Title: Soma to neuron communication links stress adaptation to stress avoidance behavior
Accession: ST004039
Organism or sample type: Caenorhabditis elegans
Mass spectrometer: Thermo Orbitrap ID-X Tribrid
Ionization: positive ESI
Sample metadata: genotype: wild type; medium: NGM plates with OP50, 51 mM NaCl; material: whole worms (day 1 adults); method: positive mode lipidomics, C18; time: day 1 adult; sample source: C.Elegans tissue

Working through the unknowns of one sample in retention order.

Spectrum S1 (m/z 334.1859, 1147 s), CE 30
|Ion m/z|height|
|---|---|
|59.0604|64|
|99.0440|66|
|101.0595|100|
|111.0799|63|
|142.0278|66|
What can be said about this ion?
The ion is C15H28NO7+. A better scan would help confirm this.
Assigned peaks: m/z 99.0440 C5H7O2+ | m/z 101.0595 C5H9O2+ | m/z 111.0799 C7H11O+

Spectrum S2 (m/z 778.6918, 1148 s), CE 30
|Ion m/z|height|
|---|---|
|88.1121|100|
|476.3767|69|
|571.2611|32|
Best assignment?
Tentative composition C48H92NO6+.

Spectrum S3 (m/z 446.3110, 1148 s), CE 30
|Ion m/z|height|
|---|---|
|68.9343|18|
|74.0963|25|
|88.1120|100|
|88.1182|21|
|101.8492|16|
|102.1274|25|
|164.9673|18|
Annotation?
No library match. Formula candidates: C23H44NO7+ 0.49. Small ions: 102.1274 C6H16N+, 88.1120 C5H14N+, 74.0963 C4H12N+. The spectrum may be mixed.

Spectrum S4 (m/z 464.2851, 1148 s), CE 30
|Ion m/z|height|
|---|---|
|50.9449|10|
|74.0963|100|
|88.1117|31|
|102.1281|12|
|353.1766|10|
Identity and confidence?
Tentative composition C22H42NO9+. Another ion of the same compound would help confirm this. The spectrum may be mixed.
Assigned peaks: m/z 74.0963 C4H12N+ | m/z 88.1117 C5H14N+ | m/z 102.1281 C6H16N+

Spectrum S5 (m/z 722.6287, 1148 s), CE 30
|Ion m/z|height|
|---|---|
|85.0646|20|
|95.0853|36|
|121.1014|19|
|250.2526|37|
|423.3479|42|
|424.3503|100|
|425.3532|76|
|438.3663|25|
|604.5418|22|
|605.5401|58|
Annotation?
The ion is C44H84NO6+.

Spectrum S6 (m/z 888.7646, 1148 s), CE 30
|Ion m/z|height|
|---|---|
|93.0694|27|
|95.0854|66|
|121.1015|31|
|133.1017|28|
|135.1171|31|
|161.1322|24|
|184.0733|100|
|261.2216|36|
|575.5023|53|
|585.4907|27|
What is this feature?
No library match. No confident formula. Small ions: 161.1322 C12H17+, 95.0854 C7H11+, 93.0694 C7H9+.

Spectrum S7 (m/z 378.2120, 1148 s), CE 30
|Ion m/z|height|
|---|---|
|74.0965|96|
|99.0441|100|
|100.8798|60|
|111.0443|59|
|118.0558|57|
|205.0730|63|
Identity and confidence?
The ion is C17H32NO8+. A better scan would help confirm this.
Assigned peaks: m/z 99.0441 C5H7O2+ | m/z 111.0443 C6H7O2+ | m/z 205.0730 C11H11NO3+•

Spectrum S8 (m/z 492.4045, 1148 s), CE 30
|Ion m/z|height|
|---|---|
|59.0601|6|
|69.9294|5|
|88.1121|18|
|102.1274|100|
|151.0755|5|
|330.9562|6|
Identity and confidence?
Tentative composition C30H54NO4+.
Assigned peaks: m/z 88.1121 C5H14N+ | m/z 102.1274 C6H16N+ | m/z 151.0755 C9H11O2+
